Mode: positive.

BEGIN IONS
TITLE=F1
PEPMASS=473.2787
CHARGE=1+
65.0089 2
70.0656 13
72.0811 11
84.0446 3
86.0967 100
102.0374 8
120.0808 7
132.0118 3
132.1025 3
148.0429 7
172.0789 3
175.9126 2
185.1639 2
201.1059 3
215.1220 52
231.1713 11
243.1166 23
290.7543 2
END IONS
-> Low-mass fragments fit 120.0808 C8H10N+, 86.0967 C5H12N+, 72.0811 C4H10N+, 70.0656 C4H8N+. Possible markers: 86.0967 (leucine or isoleucine immonium). Ranked ion formulas (unconfirmed): C22H41N4O5S+, score 0.11. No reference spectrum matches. tR 3.9 min.

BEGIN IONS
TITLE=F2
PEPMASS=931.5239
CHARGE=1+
70.0656 22 C4H8N+
72.0812 16 C4H10N+
84.0447 6 C4H6NO+
84.0812 6 C5H10N+
86.0966 52 C5H12N+
120.0809 9 C8H10N+
129.1026 7
130.0651 3
159.0919 100 C10H11N2+
160.0951 2
173.1288 5 C8H17N2O2+
187.0875 8 C11H11N2O+
187.1078 10 C8H15N2O3+
215.1399 6 C10H19N2O3+
269.1614 3
272.1762 12 C16H22N3O+
297.1559 3
373.1882 14
END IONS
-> Ion formula C44H71N10O12+; adduct and structure open. This scan alone may not settle the call. Confidence 0.92. tR 3.9 min.

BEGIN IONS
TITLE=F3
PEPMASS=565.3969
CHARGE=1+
70.0655 23 C4H8N+
72.0812 11 C4H10N+
84.0446 4 C4H6NO+
84.0811 5 C5H10N+
86.0966 19 C5H12N+
110.0712 3 C5H8N3+
112.0867 3 C5H10N3+
115.0869 5 C5H11N2O+
116.0706 7 C5H10NO2+
120.0808 10 C8H10N+
129.1023 3
158.0928 14 C6H12N3O2+
159.1135 7 C7H15N2O2+
175.1194 23 C6H15N4O2+
209.1326 3 C16H17+
337.2527 3
494.3380 3 C30H44N3O3+
565.3968 100 C30H53N4O6+ precursor
END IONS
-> Tentatively Arg-CA, CC(CCC(=O)NC(CCCNC(=N)N)C(=O)O)C1CCC2C3C(O)CC4CC(O)CCC4(C)C3CC(O)C12C or a related isomer (C30H52N4O6, [M+H]+). Likely class: Steroids and steroid derivatives. Confidence 0.62. tR 4.0 min.

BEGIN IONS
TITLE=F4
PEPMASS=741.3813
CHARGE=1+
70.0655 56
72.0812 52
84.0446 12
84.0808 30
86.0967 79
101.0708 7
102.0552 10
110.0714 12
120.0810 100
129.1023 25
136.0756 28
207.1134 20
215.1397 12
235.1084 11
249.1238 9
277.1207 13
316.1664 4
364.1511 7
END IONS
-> Low-mass fragments fit 136.0756 C8H10NO+, 120.0810 C8H10N+, 110.0714 C5H8N3+, 102.0552 C4H8NO2+, 101.0708 C4H9N2O+, 86.0967 C5H12N+, 84.0808 C5H10N+, 84.0446 C4H6NO+, 72.0812 C4H10N+, 70.0655 C4H8N+. Possible markers: 136.0756 (tyrosine immonium), 120.0810 (phenylalanine immonium), 86.0967 (leucine or isoleucine immonium). Ranked ion formulas (unconfirmed): C37H53N6O10+, score 0.09. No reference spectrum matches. tR 3.9 min.

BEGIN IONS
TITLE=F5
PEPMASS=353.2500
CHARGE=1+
55.0548 22 C4H7+
71.0859 17 C5H11+
81.0702 19 C6H9+
83.0495 24 C5H7O+
91.0545 17 C7H7+
93.0699 33 C7H9+
95.0856 20 C7H11+
101.0599 72 C5H9O2+
111.0443 61 C6H7O2+
119.0857 22 C9H11+
129.0549 40
147.0653 18
157.1015 34 C12H13+
162.0552 28
181.0861 23
211.1479 20 C16H19+
335.2375 44 C24H31O+
353.2483 100 C24H33O2+ precursor
END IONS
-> Ion formula probably C24H33O2+. Confidence 0.66. tR 3.9 min.

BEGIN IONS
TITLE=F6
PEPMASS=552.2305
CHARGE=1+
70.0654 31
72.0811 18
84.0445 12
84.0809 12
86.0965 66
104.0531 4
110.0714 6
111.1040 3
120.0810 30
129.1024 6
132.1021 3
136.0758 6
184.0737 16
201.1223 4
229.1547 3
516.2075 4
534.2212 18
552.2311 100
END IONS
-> Losses from the precursor: H2O to 534.2212. Low-mass fragments fit 136.0758 C8H10NO+, 120.0810 C8H10N+, 110.0714 C5H8N3+, 86.0965 C5H12N+, 84.0809 C5H10N+, 84.0445 C4H6NO+, 72.0811 C4H10N+, 70.0654 C4H8N+. Possible markers: 120.0810 (phenylalanine immonium), 84.0809 (lysine or pipecolate immonium), 84.0445 (glutamate or glutamine fragment). Ranked ion formulas (unconfirmed): C24H34N5O10+, score 0.45. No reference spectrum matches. tR 3.9 min.

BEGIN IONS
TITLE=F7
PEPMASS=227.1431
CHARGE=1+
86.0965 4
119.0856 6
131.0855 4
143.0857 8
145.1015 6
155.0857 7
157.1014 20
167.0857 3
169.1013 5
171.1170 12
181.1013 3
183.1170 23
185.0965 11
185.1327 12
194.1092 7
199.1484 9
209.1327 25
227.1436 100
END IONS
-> Losses from the precursor: H2O to 209.1327, CO to 199.1484, C2H2O to 185.1327, C3H6 to 185.0965. Low-mass fragments fit 171.1170 C13H15+, 169.1013 C13H13+, 157.1014 C12H13+, 155.0857 C12H11+, 145.1015 C11H13+, 143.0857 C11H11+, 131.0855 C10H11+, 119.0856 C9H11+. Formula: undetermined. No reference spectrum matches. tR 4.1 min.

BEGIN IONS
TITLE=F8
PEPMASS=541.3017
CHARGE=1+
70.0656 60 C4H8N+
72.0811 43 C4H10N+
84.0446 14 C4H6NO+
84.0810 22 C5H10N+
86.0967 100 C5H12N+
102.0552 9 C4H8NO2+
110.0714 9 C5H8N3+
116.0708 42 C5H10NO2+
120.0811 39 C8H10N+
138.0913 61 C8H12NO+
140.1072 7 C8H14NO+
159.0919 9 C10H11N2+
207.1491 10 C12H19N2O+
251.1758 69 C14H23N2O2+
263.1392 12 C14H19N2O3+
279.1711 30 C15H23N2O3+
376.9658 7
426.2351 7
END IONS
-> Ion formula probably C29H41N4O6+. This scan alone may not settle the call. Confidence 0.73. tR 4.0 min.

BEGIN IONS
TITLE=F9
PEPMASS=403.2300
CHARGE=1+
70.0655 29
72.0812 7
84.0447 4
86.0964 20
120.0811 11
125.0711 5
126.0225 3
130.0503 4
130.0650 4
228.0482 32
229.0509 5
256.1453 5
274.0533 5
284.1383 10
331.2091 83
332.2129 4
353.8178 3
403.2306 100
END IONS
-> Low-mass fragments fit 130.0503 C5H8NO3+, 125.0711 C6H9N2O+, 120.0811 C8H10N+, 86.0964 C5H12N+, 72.0812 C4H10N+, 70.0655 C4H8N+. Possible markers: 86.0964 (leucine or isoleucine immonium), 70.0655 (proline immonium). Formula: undetermined. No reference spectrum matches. tR 3.9 min.

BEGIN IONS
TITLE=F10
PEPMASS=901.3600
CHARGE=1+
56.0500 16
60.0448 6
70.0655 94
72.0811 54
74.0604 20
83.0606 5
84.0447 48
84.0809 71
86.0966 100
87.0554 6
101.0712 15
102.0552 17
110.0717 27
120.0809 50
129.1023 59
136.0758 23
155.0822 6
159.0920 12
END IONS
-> Low-mass fragments fit 159.0920 C10H11N2+, 155.0822 C7H11N2O2+, 136.0758 C8H10NO+, 120.0809 C8H10N+, 110.0717 C5H8N3+, 102.0552 C4H8NO2+, 101.0712 C4H9N2O+, 87.0554 C3H7N2O+, 86.0966 C5H12N+, 84.0809 C5H10N+, 84.0447 C4H6NO+, 83.0606 C4H7N2+, 74.0604 C3H8NO+, 72.0811 C4H10N+, 70.0655 C4H8N+, 60.0448 C2H6NO+, 56.0500 C3H6N+. Possible markers: 136.0758 (tyrosine immonium), 120.0809 (phenylalanine immonium), 110.0717 (histidine immonium). Formula: undetermined. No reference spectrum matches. tR 4.1 min.

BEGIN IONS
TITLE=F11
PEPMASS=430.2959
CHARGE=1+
55.0549 8 C4H7+
70.0654 7 C4H8N+
72.0811 43 C4H10N+
76.0396 42 C2H6NO2+
86.0966 100 C5H12N+
107.0853 6 C8H11+
110.0715 17
118.0865 8 C5H12NO2+
120.0808 6 C8H10N+
159.1167 6 C12H15+
161.1330 13 C12H17+
199.1478 8 C15H19+
199.1806 6
213.1615 7
319.2420 14 C24H31+
337.2523 21 C24H33O+
412.2848 8 C26H38NO3+
430.2993 13 C26H40NO4+ precursor
END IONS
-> Ion formula probably C26H40NO4+. Likely class: Steroids and steroid derivatives. This scan alone may not settle the call. Confidence 0.88. tR 4.0 min.

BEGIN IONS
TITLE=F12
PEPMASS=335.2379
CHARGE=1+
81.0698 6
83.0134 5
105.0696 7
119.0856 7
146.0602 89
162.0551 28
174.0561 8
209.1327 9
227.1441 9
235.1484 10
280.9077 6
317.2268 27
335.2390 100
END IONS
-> Ion formula probably C24H31O+. This scan alone may not settle the call. tR 4.1 min.

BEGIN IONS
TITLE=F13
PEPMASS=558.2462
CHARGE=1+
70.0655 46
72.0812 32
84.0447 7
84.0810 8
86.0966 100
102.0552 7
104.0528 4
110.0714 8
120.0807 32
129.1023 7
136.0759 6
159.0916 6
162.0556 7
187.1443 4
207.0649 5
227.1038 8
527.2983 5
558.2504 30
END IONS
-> Low-mass fragments fit 159.0916 C10H11N2+, 136.0759 C8H10NO+, 120.0807 C8H10N+, 110.0714 C5H8N3+, 102.0552 C4H8NO2+, 86.0966 C5H12N+, 84.0810 C5H10N+, 84.0447 C4H6NO+, 72.0812 C4H10N+, 70.0655 C4H8N+. Possible markers: 120.0807 (phenylalanine immonium), 86.0966 (leucine or isoleucine immonium), 70.0655 (proline immonium). Formula: undetermined. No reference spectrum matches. tR 4.0 min.

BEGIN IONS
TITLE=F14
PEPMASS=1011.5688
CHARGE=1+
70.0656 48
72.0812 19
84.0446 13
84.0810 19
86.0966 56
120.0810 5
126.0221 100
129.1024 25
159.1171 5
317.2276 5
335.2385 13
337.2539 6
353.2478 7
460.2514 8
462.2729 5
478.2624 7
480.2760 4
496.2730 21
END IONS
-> Low-mass fragments fit 86.0966 C5H12N+, 84.0810 C5H10N+, 84.0446 C4H6NO+, 72.0812 C4H10N+, 70.0656 C4H8N+. Possible markers: 86.0966 (leucine or isoleucine immonium), 84.0810 (lysine or pipecolate immonium), 70.0656 (proline immonium). Formula: undetermined. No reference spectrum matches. tR 3.9 min.

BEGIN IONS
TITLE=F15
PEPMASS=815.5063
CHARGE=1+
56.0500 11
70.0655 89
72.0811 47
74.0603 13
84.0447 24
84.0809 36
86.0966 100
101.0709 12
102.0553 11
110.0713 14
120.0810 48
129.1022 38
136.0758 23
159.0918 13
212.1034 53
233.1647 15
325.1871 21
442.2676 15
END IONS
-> Low-mass fragments fit 159.0918 C10H11N2+, 136.0758 C8H10NO+, 120.0810 C8H10N+, 110.0713 C5H8N3+, 102.0553 C4H8NO2+, 101.0709 C4H9N2O+, 86.0966 C5H12N+, 84.0809 C5H10N+, 84.0447 C4H6NO+, 74.0603 C3H8NO+, 72.0811 C4H10N+, 70.0655 C4H8N+, 56.0500 C3H6N+. Possible markers: 136.0758 (tyrosine immonium), 120.0810 (phenylalanine immonium), 86.0966 (leucine or isoleucine immonium). Formula: undetermined. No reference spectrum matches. tR 4.0 min.

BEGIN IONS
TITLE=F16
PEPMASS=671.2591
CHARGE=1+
70.0655 47 C4H8N+
72.0812 48 C4H10N+
74.0605 8 C3H8NO+
84.0446 23 C4H6NO+
84.0812 26 C5H10N+
86.0966 100 C5H12N+
87.0556 6 C3H7N2O+
87.1002 6
110.0716 12
120.0813 38 C8H10N+
129.1023 38
136.0759 12 C8H10NO+
146.0598 9 C9H8NO+
159.0932 7
305.0355 5
405.9062 6
558.8062 6
578.2570 6
END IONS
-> Ion formula probably C35H40N2NaO10+. Another ion of the same compound would help confirm this. Confidence 0.69. tR 4.1 min.

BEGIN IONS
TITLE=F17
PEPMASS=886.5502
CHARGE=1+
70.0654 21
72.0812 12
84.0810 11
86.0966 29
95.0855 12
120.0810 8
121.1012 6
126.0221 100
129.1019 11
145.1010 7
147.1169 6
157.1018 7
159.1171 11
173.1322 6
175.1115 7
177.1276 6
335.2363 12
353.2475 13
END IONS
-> Low-mass fragments fit 173.1322 C13H17+, 159.1171 C12H15+, 157.1018 C12H13+, 147.1169 C11H15+, 145.1010 C11H13+, 121.1012 C9H13+, 120.0810 C8H10N+, 95.0855 C7H11+, 86.0966 C5H12N+, 84.0810 C5H10N+, 72.0812 C4H10N+, 70.0654 C4H8N+. Possible markers: 86.0966 (leucine or isoleucine immonium), 70.0654 (proline immonium). Formula: undetermined. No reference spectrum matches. tR 3.9 min.

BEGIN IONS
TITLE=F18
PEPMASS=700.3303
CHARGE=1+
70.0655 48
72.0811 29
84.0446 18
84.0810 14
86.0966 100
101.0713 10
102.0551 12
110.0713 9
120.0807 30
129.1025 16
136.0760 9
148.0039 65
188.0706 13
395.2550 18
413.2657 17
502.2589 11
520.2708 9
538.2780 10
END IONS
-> Losses from the precursor: C6H10O5 to 538.2780. Low-mass fragments fit 136.0760 C8H10NO+, 120.0807 C8H10N+, 110.0713 C5H8N3+, 102.0551 C4H8NO2+, 101.0713 C4H9N2O+, 86.0966 C5H12N+, 84.0810 C5H10N+, 84.0446 C4H6NO+, 72.0811 C4H10N+, 70.0655 C4H8N+. Possible markers: 120.0807 (phenylalanine immonium), 86.0966 (leucine or isoleucine immonium), 84.0446 (glutamate or glutamine fragment). Ranked ion formulas (unconfirmed): C39H44F2N5O5+, score 0.48. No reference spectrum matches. tR 3.9 min.

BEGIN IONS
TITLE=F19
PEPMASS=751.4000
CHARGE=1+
56.0500 9 C3H6N+
70.0655 52 C4H8N+
72.0812 29 C4H10N+
74.0603 9 C3H8NO+
84.0446 23 C4H6NO+
84.0811 30 C5H10N+
86.0966 100 C5H12N+
87.0998 3
88.0393 3
101.0711 9 C4H9N2O+
102.0552 9 C4H8NO2+
110.0714 15 C5H8N3+
120.0810 45 C8H10N+
129.1023 22
130.0655 3
136.0759 12 C8H10NO+
159.0914 14 C10H11N2+
215.1401 3
END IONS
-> Ion formula probably C37H56N6NaO9+. Another ion of the same compound would help confirm this. Confidence 0.77. tR 4.0 min.

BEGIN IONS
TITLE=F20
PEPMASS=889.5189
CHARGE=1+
70.0655 100 C4H8N+
72.0812 40 C4H10N+
84.0446 7 C4H6NO+
84.0809 24 C5H10N+
86.0966 75 C5H12N+
110.0714 13 C5H8N3+
120.0809 19 C8H10N+
129.1024 21
136.0759 25 C8H10NO+
185.1654 6 C10H21N2O+
199.1803 26 C11H23N2O+
205.0980 7 C11H13N2O2+
213.1605 14 C11H21N2O2+
227.1759 60 C12H23N2O2+
277.1562 15 C15H21N2O3+
302.1497 65 C16H20N3O3+
326.2449 25 C17H32N3O3+
425.3109 7 C21H45O8+
END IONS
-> Tentatively CC(C)CC(N)C(=O)NC(CC(C)C)C(=O)NC(C(=O)NC(C(=O)NC(Cc1ccc(O)cc1)C(=O)N1CCCC1C(=O)NC(Cc1c[nH]c2ccccc12)C(=O)O)C(C)C)C(C)C or a related isomer (C47H68N8O9, [M+H]+). Confidence 0.62. tR 4.1 min.
Structure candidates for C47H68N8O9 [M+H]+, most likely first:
- CC(C)CC(N)C(=O)NC(CC(C)C)C(=O)NC(C(=O)NC(C(=O)NC(Cc1ccc(O)cc1)C(=O)N1CCCC1C(=O)NC(Cc1c[nH]c2ccccc12)C(=O)O)C(C)C)C(C)C 0.62
- other 0.38

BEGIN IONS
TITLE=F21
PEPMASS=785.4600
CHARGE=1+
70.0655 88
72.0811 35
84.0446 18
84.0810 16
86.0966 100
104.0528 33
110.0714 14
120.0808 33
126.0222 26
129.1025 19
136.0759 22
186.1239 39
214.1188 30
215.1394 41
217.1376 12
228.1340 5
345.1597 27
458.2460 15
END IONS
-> Low-mass fragments fit 136.0759 C8H10NO+, 120.0808 C8H10N+, 110.0714 C5H8N3+, 86.0966 C5H12N+, 84.0810 C5H10N+, 84.0446 C4H6NO+, 72.0811 C4H10N+, 70.0655 C4H8N+. Possible markers: 136.0759 (tyrosine immonium), 120.0808 (phenylalanine immonium), 86.0966 (leucine or isoleucine immonium). Formula: undetermined. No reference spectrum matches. tR 3.8 min.

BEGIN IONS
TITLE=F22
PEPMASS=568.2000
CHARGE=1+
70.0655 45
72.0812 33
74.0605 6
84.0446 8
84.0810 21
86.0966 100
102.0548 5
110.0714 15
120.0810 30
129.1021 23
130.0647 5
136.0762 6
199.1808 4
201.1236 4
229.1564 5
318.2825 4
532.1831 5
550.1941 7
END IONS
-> Low-mass fragments fit 136.0762 C8H10NO+, 120.0810 C8H10N+, 110.0714 C5H8N3+, 102.0548 C4H8NO2+, 86.0966 C5H12N+, 84.0810 C5H10N+, 84.0446 C4H6NO+, 74.0605 C3H8NO+, 72.0812 C4H10N+, 70.0655 C4H8N+. Possible markers: 120.0810 (phenylalanine immonium), 110.0714 (histidine immonium), 86.0966 (leucine or isoleucine immonium). Formula: undetermined. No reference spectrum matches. tR 4.0 min.

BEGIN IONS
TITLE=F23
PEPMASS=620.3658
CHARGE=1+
70.0655 34 C4H8N+
72.0812 18 C4H10N+
84.0447 8 C4H6NO+
84.0811 5 C5H10N+
86.0966 100 C5H12N+
110.0716 4 C5H8N3+
116.0709 4 C5H10NO2+
120.0809 38 C8H10N+
129.1021 5
130.0659 4 C9H8N+
136.0759 12 C8H10NO+
199.1810 20 C11H23N2O+
201.1239 3
227.1742 4
233.1638 4
235.1090 8 C12H15N2O3+
250.1080 4 C13H16NO4+
342.2029 12 C16H28N3O5+
END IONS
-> C31H50N5O8+; most likely C31H49N5O8 as [M+H]+. No structure assigned. Confidence 0.89. tR 3.9 min.

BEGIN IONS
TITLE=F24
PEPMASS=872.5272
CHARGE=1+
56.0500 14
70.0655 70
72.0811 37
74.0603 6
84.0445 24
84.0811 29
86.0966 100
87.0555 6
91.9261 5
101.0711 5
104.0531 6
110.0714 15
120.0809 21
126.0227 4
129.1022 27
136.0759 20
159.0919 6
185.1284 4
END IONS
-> Low-mass fragments fit 159.0919 C10H11N2+, 136.0759 C8H10NO+, 120.0809 C8H10N+, 110.0714 C5H8N3+, 87.0555 C3H7N2O+, 86.0966 C5H12N+, 84.0811 C5H10N+, 84.0445 C4H6NO+, 74.0603 C3H8NO+, 72.0811 C4H10N+, 70.0655 C4H8N+, 56.0500 C3H6N+. Possible markers: 136.0759 (tyrosine immonium), 120.0809 (phenylalanine immonium), 86.0966 (leucine or isoleucine immonium). Formula: undetermined. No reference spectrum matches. tR 4.0 min.

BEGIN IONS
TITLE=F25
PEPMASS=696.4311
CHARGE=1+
56.0501 14 C3H6N+
70.0655 92 C4H8N+
72.0811 49 C4H10N+
74.0605 14 C3H8NO+
84.0446 30 C4H6NO+
84.0810 41 C5H10N+
86.0966 99 C5H12N+
101.0712 44 C4H9N2O+
102.0551 27 C4H8NO2+
104.0530 14
110.0715 23 C5H8N3+
114.0551 47 C5H8NO2+
120.0811 71 C8H10N+
129.1028 34
136.0760 16 C8H10NO+
229.1558 18 C11H21N2O3+
242.1141 100 C10H16N3O4+
355.1989 53 C16H27N4O5+
END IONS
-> Ion formula probably C33H58N7O9+. Confidence 0.69. tR 3.9 min.

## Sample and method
Species: Mus musculus
MS platform: Q Exactive
This injection: method: reverse phase C18, positive ESI, Q Exactive; material: jejunum; extract: methanol-water (1:1)
Study: ABX 3D Mouse Plates 1-16
Tags: 3DMouse
